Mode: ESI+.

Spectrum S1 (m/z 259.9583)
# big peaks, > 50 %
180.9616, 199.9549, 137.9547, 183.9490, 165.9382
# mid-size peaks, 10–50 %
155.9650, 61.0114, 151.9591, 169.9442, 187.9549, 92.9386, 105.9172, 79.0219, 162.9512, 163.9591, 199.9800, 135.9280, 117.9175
Reads as inorganic or metal-containing ion. Observed at 0.7 min.

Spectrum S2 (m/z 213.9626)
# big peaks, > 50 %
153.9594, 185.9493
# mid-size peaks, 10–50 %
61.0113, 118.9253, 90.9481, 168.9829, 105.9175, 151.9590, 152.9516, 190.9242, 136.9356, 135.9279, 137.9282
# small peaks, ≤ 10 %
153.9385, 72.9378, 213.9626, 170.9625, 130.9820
Reads as inorganic or metal-containing ion. Observed at 0.7 min.

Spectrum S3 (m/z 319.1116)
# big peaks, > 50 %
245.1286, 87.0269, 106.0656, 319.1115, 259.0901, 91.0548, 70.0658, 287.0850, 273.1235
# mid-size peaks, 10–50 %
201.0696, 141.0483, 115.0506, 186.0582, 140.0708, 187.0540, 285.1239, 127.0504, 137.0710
Ion formula probably C16H19N2O3S+. This ion alone may not settle the call. Observed at 2.9 min.
Fragment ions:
- 70.0658 C4H8N+
- 87.0269 C4H7S+
- 91.0548 C7H7+
- 106.0656 C7H8N+
- 115.0506 C4H7N2O2+
- 127.0504 C5H7N2O2+ (loss of C11H12OS)
- 137.0710 C7H9N2O+ (loss of C9H10O2S)
- 140.0708 C7H10NO2+ (loss of C9H9NOS)
- 141.0483 C6H9N2S+ (loss of C10H10O3)
- 186.0582 C8H12NO2S+ (loss of C8H7NO)
- 201.0696 C8H13N2O2S+ (loss of C8H6O)
- 245.1286 C14H17N2O2+ (loss of C2H2OS)
- 259.0901 C14H15N2OS+ (loss of C2H4O2)
- 273.1235 C15H17N2O3+ (loss of CH2S)
- 285.1239 C16H17N2O3+ (loss of H2S)
- 287.0850 C15H15N2O2S+ (loss of CH4O)
- 319.1115 C16H19N2O3S+ (precursor)

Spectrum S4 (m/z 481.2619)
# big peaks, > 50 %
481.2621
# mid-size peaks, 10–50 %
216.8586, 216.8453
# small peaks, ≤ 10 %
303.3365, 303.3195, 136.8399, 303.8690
Ion formula C20H42NaO11+; adduct and structure open. This ion alone may not settle the call. Observed at 3.4 min.

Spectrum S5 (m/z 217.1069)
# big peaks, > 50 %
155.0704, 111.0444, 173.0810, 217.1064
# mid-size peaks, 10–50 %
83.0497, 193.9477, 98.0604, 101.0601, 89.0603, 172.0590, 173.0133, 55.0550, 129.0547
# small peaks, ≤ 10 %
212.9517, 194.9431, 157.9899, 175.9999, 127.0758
[M+H]+ of C10H16O5; best candidate, uncertain: Lactone G (AA-DEG), O=C1CCCCC(=O)OCCOCCO1. Observed at 3.5 min.
Ranked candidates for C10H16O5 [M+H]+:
- Lactone G (AA-DEG), O=C1CCCCC(=O)OCCOCCO1 59%
- not listed 41%
Fragment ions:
- 55.0550 C4H7+ (loss of C6H10O5)
- 83.0497 C5H7O+ (loss of C5H10O4)
- 89.0603 C4H9O2+ (loss of C6H8O3)
- 101.0601 C5H9O2+ (loss of C5H8O3)
- 111.0444 C6H7O2+ (loss of C4H10O3)
- 127.0758 C7H11O2+ (loss of C3H6O3)
- 129.0547 C6H9O3+ (loss of C4H8O2)
- 155.0704 C8H11O3+ (loss of C2H6O2)
- 173.0810 C8H13O4+ (loss of C2H4O)
- 217.1064 C10H17O5+ (precursor)

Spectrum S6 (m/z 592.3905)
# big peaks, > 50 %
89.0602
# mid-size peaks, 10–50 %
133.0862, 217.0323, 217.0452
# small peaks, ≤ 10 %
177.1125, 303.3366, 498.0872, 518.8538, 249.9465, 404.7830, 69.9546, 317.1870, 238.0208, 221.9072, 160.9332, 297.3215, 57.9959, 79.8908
C26H58NO13+; most likely C26H54O13 as [M+NH4]+. No structure assigned. A better scan would help confirm this. Observed at 3.7 min.
Ranked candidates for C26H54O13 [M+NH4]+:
- CCOCCOCCOCCOCCOCCOCCOCCOCCOCCOCCOCCOCCO 13%
- OCCOCCOCCOCCOCCOCCCCOCCOCCOCCOCCOCCOCCO 7%
- not listed 80%
Fragment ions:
- 89.0602 C4H9O2+
- 133.0862 C6H13O3+
- 177.1125 C8H17O4+

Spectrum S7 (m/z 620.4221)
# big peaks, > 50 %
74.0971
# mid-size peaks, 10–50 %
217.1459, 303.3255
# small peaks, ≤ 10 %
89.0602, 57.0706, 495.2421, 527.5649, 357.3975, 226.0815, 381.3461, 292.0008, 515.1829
Low-mass fragments fit 89.0602 C4H9O2+, 74.0971 C4H12N+. No confident formula. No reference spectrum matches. Observed at 3.7 min.

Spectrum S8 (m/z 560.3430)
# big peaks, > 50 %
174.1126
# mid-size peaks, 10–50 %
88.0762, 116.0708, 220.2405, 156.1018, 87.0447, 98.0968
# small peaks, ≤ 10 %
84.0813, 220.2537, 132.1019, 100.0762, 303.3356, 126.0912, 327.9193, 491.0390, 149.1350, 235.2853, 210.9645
C28H50NO10+; most likely C28H49NO10 as [M+H]+. No structure assigned. Likely class: Organooxygen compounds. Observed at 3.8 min.
Fragment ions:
- 84.0813 C5H10N+
- 87.0447 C4H7O2+
- 88.0762 C4H10NO+
- 98.0968 C6H12N+
- 100.0762 C5H10NO+
- 116.0708 C5H10NO2+
- 126.0912 C7H12NO+
- 132.1019 C6H14NO2+
- 156.1018 C8H14NO2+
- 174.1126 C8H16NO3+

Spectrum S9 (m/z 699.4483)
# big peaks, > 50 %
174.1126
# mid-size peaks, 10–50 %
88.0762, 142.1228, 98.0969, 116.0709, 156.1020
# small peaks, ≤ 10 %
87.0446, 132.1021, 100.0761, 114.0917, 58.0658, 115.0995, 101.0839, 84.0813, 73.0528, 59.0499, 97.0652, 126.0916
Low-mass fragments fit 174.1126 C8H16NO3+, 156.1020 C8H14NO2+, 142.1228 C8H16NO+, 132.1021 C6H14NO2+, 116.0709 C5H10NO2+, 114.0917 C6H12NO+, 100.0761 C5H10NO+, 98.0969 C6H12N+, 88.0762 C4H10NO+, 87.0446 C4H7O2+, 84.0813 C5H10N+. No confident formula. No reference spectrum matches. Observed at 3.8 min.

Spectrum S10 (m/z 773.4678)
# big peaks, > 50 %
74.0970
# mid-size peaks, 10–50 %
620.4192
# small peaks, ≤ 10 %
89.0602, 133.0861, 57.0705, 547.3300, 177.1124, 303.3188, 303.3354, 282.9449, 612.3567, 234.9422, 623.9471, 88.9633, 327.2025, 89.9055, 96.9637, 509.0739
Low-mass fragments fit 133.0861 C6H13O3+, 89.0602 C4H9O2+, 74.0970 C4H12N+. No confident formula. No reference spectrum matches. Observed at 4.1 min.

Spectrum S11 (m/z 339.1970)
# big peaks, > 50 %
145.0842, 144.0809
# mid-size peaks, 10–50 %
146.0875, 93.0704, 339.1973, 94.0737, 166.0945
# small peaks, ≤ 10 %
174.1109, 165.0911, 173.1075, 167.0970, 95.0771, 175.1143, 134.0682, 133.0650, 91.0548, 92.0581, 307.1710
Low-mass fragments fit 93.0704 C7H9+. No confident formula. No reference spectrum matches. Observed at 4.6 min.

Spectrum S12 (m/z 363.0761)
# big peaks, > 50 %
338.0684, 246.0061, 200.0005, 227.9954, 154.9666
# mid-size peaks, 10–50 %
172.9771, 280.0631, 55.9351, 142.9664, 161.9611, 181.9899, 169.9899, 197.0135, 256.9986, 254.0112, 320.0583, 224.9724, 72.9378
Probably not a sample metabolite as such: iron adduct ion, FeC16H21NO5+. Observed at 4.9 min.

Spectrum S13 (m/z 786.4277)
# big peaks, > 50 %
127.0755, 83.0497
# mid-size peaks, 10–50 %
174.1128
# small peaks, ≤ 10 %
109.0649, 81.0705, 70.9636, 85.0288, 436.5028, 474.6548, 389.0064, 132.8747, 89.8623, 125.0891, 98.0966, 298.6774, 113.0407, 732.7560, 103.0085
Tentatively Leucomycin A8, COC1C(OC(C)=O)CC(=O)OC(C)CC=CC=CC(O)C(C)CC(CC=O)C1OC1OC(C)C(OC2CC(C)(O)C(OC(C)=O)C(C)O2)C(N(C)C)C1O or a related isomer (C39H63NO15, [M+H]+). Observed at 5.0 min.
Ranked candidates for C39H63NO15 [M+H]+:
- Leucomycin A8, COC1C(OC(C)=O)CC(=O)OC(C)CC=CC=CC(O)C(C)CC(CC=O)C1OC1OC(C)C(OC2CC(C)(O)C(OC(C)=O)C(C)O2)C(N(C)C)C1O 9%
- COC1C(OC(C)=O)CC(=O)OC(C)CC=CC=CC(O)C(C)CC(CC=O)C1OC1OC(C)C(OC2CC(C)(OC(C)=O)C(O)C(C)O2)C(N(C)C)C1O 5%
- COC1C(OC(C)=O)CC(=O)OC(C)CC=CC=CC(OC(C)=O)C(C)CC(CC=O)C1OC1OC(C)C(OC2CC(C)(O)C(O)C(C)O2)C(N(C)C)C1O 3%
- COC1C(O)CC(=O)OC(C)CC=CC=CC(OC(C)=O)C(C)CC(CC=O)C1OC1OC(C)C(OC2CC(C)(O)C(OC(C)=O)C(C)O2)C(N(C)C)C1O 3%
- not listed 80%
Fragment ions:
- 81.0705 C6H9+
- 83.0497 C5H7O+
- 85.0288 C4H5O2+
- 98.0966 C6H12N+
- 109.0649 C7H9O+
- 127.0755 C7H11O2+
- 174.1128 C8H16NO3+

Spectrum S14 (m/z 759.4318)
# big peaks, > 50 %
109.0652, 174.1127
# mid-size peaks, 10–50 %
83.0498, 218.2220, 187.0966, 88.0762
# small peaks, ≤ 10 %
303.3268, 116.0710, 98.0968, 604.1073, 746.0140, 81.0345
Low-mass fragments fit 174.1127 C8H16NO3+, 116.0710 C5H10NO2+, 109.0652 C7H9O+, 98.0968 C6H12N+, 88.0762 C4H10NO+, 83.0498 C5H7O+. No confident formula. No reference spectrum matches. Observed at 5.0 min.

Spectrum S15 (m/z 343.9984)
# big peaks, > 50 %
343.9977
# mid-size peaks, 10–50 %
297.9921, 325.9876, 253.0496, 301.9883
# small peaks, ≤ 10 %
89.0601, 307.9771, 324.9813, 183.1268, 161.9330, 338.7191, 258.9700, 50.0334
Reads as inorganic or metal-containing ion. Observed at 5.6 min.

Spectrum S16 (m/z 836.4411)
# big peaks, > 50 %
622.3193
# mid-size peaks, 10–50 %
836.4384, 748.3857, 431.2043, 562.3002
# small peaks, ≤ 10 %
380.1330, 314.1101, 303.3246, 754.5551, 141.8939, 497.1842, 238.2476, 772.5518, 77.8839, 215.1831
Tentatively Leucomycin V, 3-acetate 4B-butanoate, CCCC(=O)OC1C(C)OC(OC2C(C)OC(OC3C(CC=O)CC(C)C(O)C=CC=CCC(C)OC(=O)CC(OC(C)=O)C3OC)C(O)C2N(C)C)CC1(C)O or a related isomer (C41H67NO15, [M+Na]+). Observed at 5.8 min.
Ranked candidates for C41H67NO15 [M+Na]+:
- Leucomycin V, 3-acetate 4B-butanoate, CCCC(=O)OC1C(C)OC(OC2C(C)OC(OC3C(CC=O)CC(C)C(O)C=CC=CCC(C)OC(=O)CC(OC(C)=O)C3OC)C(O)C2N(C)C)CC1(C)O 11%
- CCCC(=O)OC1(C)CC(OC2C(C)OC(OC3C(CC=O)CC(C)C(O)C=CC=CCC(C)OC(=O)CC(OC(C)=O)C3OC)C(O)C2N(C)C)OC(C)C1O 7%
- COC1C(OC(C)=O)CC(=O)OC(C)CC=CC=CC(O)C(C)CC(CC=O)C1OC1OC(C)C(OC2CC(C)(O)C(OC(=O)C(C)C)C(C)O2)C(N(C)C)C1O (in silico) 3%
- not listed 79%
Fragment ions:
- 380.1330 C16H23NNaO8+
- 431.2043 C22H32NaO7+
- 497.1842 C18H34NaO14+
- 622.3193 C30H49NNaO11+
- 836.4384 C41H67NNaO15+ (precursor)

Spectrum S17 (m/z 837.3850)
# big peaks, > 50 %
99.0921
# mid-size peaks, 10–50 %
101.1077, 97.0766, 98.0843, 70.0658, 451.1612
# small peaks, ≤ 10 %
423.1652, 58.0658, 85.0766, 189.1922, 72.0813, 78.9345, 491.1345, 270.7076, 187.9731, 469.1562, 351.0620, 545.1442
Low-mass fragments fit 101.1077 C5H13N2+, 99.0921 C5H11N2+, 97.0766 C5H9N2+, 70.0658 C4H8N+. Often a marker: 70.0658 (proline immonium); isomers are possible. No confident formula. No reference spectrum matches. Observed at 6.0 min.

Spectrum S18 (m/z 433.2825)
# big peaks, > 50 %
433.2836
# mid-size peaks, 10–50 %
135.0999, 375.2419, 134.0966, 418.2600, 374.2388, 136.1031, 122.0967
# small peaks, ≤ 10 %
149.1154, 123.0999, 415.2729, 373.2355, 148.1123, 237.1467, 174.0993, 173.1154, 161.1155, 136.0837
Mass differences fit H2O to 415.2729. Low-mass fragments fit 148.1123 C10H14N+, 134.0966 C9H12N+, 122.0967 C8H12N+. No confident formula. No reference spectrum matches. Observed at 6.1 min.

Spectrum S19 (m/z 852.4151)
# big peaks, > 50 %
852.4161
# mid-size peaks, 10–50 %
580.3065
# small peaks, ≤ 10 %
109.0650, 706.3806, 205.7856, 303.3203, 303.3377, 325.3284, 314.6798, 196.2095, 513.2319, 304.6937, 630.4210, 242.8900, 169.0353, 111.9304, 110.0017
Ion formula probably C41H67KNO15+. This ion alone may not settle the call. Observed at 6.2 min.

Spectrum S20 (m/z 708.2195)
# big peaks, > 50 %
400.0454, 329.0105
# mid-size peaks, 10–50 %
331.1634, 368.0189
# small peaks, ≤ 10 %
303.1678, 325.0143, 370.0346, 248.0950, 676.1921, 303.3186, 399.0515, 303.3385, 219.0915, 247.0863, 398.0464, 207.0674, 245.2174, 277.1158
Tentative formulas, best first: C39H38N3O6S2+, score 0.09. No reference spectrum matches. Observed at 6.3 min.

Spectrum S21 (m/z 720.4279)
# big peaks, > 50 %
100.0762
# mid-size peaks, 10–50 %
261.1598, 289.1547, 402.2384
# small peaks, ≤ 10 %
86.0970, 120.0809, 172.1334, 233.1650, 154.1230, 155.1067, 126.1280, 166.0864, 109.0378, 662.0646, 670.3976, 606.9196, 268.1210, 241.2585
Low-mass fragments fit 120.0809 C8H10N+, 100.0762 C5H10NO+, 86.0970 C5H12N+. No confident formula. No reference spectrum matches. Observed at 6.6 min.

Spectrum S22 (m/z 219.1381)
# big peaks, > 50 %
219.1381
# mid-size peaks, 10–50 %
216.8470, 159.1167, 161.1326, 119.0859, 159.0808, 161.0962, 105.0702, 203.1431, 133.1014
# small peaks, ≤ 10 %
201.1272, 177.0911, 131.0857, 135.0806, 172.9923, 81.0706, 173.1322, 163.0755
Ion formula C14H19O2+; adduct and structure open. Observed at 7.1 min.
Fragment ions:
- 81.0706 C6H9+ (loss of C8H10O2)
- 105.0702 C8H9+ (loss of C6H10O2)
- 119.0859 C9H11+ (loss of C5H8O2)
- 131.0857 C10H11+ (loss of C4H8O2)
- 133.1014 C10H13+ (loss of C4H6O2)
- 135.0806 C9H11O+ (loss of C5H8O)
- 159.0808 C11H11O+ (loss of C3H8O)
- 159.1167 C12H15+ (loss of C2H4O2)
- 161.0962 C11H13O+ (loss of C3H6O)
- 161.1326 C12H17+ (loss of C2H2O2)
- 163.0755 C10H11O2+ (loss of C4H8)
- 173.1322 C13H17+ (loss of CH2O2)
- 177.0911 C11H13O2+ (loss of C3H6)
- 201.1272 C14H17O+ (loss of H2O)
- 219.1381 C14H19O2+ (precursor)

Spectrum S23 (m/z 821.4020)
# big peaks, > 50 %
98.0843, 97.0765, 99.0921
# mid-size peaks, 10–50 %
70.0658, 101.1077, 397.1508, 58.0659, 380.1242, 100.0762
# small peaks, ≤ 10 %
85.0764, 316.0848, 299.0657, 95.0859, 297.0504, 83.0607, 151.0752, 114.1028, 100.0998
Low-mass fragments fit 101.1077 C5H13N2+, 100.0762 C5H10NO+, 99.0921 C5H11N2+, 97.0765 C5H9N2+, 95.0859 C7H11+, 85.0764 C4H9N2+, 70.0658 C4H8N+. Often a marker: 70.0658 (proline immonium); isomers are possible. No confident formula. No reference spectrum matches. Observed at 7.6 min.

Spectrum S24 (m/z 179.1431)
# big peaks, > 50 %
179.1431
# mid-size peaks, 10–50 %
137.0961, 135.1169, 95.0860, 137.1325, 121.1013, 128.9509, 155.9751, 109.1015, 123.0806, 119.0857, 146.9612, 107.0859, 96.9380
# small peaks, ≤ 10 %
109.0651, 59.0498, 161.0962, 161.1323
C12H19O+; most likely C12H18O as [M+H]+. No structure assigned. Observed at 9.2 min.
Fragment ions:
- 59.0498 C3H7O+ (loss of C9H12)
- 95.0860 C7H11+ (loss of C5H8O)
- 107.0859 C8H11+ (loss of C4H8O)
- 109.0651 C7H9O+ (loss of C5H10)
- 109.1015 C8H13+ (loss of C4H6O)
- 119.0857 C9H11+ (loss of C3H8O)
- 121.1013 C9H13+ (loss of C3H6O)
- 123.0806 C8H11O+ (loss of C4H8)
- 135.1169 C10H15+ (loss of C2H4O)
- 137.0961 C9H13O+ (loss of C3H6)
- 137.1325 C10H17+ (loss of C2H2O)
- 161.1323 C12H17+ (loss of H2O)
- 179.1431 C12H19O+ (precursor)

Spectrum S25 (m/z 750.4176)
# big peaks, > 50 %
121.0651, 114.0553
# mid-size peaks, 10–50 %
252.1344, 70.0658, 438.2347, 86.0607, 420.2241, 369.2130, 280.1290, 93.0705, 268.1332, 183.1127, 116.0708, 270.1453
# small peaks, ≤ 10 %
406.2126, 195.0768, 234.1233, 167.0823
Ion formula probably C39H56N7O8+. Observed at 9.3 min.
Fragment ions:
- 70.0658 C4H8N+
- 86.0607 C4H8NO+
- 93.0705 C7H9+
- 114.0553 C5H8NO2+
- 116.0708 C5H10NO2+
- 121.0651 C8H9O+
- 167.0823 C8H11N2O2+
- 183.1127 C9H15N2O2+
- 195.0768 C9H11N2O3+
- 234.1233 C12H16N3O2+
- 252.1344 C12H18N3O3+
- 268.1332 C17H18NO2+
- 270.1453 C12H20N3O4+
- 280.1290 C13H18N3O4+
- 369.2130 C17H29N4O5+
- 406.2126 C24H28N3O3+
- 420.2241 C20H30N5O5+
- 438.2347 C20H32N5O6+

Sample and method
Instrument: Q Exactive HF
Preparation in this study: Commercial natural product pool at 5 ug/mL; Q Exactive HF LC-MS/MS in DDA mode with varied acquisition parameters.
Method: DDA, MS2 resolution 30K
Dose: 5 ug/mL
Material: commercial natural products pool
Title: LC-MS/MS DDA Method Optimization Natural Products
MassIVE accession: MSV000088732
